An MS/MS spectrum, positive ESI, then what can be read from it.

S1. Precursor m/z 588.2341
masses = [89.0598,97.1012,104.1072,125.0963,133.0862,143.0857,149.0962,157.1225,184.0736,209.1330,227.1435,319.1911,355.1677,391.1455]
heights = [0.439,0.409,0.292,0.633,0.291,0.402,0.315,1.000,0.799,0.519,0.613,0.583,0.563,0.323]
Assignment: Ranked ion formulas (unconfirmed): C23H44NO12P2+, score 0.64; C32H34N3O8+, score 0.15. If C23H44NO12P2+: fragments: 355.1677 C18H28O5P+, 319.1911 C19H27O4+, 227.1435 C16H19O+, 209.1330 C16H17+, 184.0736 C5H15NO4P+, 157.1225 C9H17O2+, 149.0962 C10H13O+, 143.0857 C11H11+, 133.0862 C6H13O3+, 125.0963 C8H13O+, 104.1072 C5H14NO+, 97.1012 C7H13+, 89.0598 C4H9O2+. RT = 477 s

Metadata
Source given for the study: Ocean Environmental Samples
Mass spectrometer: Q Exactive
Method: Q Exactive
Data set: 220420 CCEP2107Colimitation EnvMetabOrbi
Keywords: Ocean
MassIVE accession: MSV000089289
